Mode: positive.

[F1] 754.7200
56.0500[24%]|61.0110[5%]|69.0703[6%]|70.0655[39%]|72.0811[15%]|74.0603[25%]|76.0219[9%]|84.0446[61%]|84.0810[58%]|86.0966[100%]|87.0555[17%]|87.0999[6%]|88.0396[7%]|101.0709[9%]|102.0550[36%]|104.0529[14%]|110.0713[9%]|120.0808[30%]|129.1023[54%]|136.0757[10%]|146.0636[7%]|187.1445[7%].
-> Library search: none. Ranked ion formulas (unconfirmed): C47H97NO3P+ 0.16. Small ions: 136.0757 C8H10NO+, 129.1023 C6H13N2O+, 120.0808 C8H10N+, 110.0713 C5H8N3+, 102.0550 C4H8NO2+, 101.0709 C4H9N2O+, 88.0396 C3H6NO2+, 87.0555 C3H7N2O+, 86.0966 C5H12N+, 84.0810 C5H10N+, 84.0446 C4H6NO+, 74.0603 C3H8NO+, 72.0811 C4H10N+, 70.0655 C4H8N+, 69.0703 C5H9+, 56.0500 C3H6N+. Often a marker: 120.0808 (phenylalanine immonium), 86.0966 (leucine or isoleucine immonium), 84.0810 (lysine or pipecolate immonium); isomers are possible. tR 238 s.

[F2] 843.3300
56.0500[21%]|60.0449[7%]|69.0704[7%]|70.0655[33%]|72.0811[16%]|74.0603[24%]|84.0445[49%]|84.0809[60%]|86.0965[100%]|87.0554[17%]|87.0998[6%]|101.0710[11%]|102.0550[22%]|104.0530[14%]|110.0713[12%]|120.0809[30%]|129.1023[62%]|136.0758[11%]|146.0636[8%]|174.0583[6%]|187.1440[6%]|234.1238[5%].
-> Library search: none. No confident formula. Small ions: 136.0758 C8H10NO+, 129.1023 C6H13N2O+, 120.0809 C8H10N+, 110.0713 C5H8N3+, 102.0550 C4H8NO2+, 101.0710 C4H9N2O+, 87.0554 C3H7N2O+, 86.0965 C5H12N+, 84.0809 C5H10N+, 84.0445 C4H6NO+, 74.0603 C3H8NO+, 72.0811 C4H10N+, 70.0655 C4H8N+, 69.0704 C5H9+, 60.0449 C2H6NO+, 56.0500 C3H6N+. Often a marker: 120.0809 (phenylalanine immonium), 86.0965 (leucine or isoleucine immonium), 84.0809 (lysine or pipecolate immonium); isomers are possible. tR 239 s.

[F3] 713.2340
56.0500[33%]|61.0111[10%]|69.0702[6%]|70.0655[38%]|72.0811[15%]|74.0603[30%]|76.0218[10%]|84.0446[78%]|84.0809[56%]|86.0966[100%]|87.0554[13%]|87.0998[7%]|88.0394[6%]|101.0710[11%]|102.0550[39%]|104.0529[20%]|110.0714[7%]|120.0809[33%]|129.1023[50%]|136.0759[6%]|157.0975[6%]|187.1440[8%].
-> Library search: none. No confident formula. Small ions: 157.0975 C7H13N2O2+, 136.0759 C8H10NO+, 129.1023 C6H13N2O+, 120.0809 C8H10N+, 110.0714 C5H8N3+, 102.0550 C4H8NO2+, 101.0710 C4H9N2O+, 88.0394 C3H6NO2+, 87.0554 C3H7N2O+, 86.0966 C5H12N+, 84.0809 C5H10N+, 84.0446 C4H6NO+, 74.0603 C3H8NO+, 72.0811 C4H10N+, 70.0655 C4H8N+, 69.0702 C5H9+, 56.0500 C3H6N+. Often a marker: 120.0809 (phenylalanine immonium), 86.0966 (leucine or isoleucine immonium), 84.0809 (lysine or pipecolate immonium); isomers are possible. tR 239 s.

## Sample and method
Source: Mus musculus
Acquired on: Q Exactive
This injection: material: liver; extract: methanol-water (1:1); method: reverse phase C18, positive ESI, Q Exactive
Dataset: ABX 3D Mouse Plates 1-16
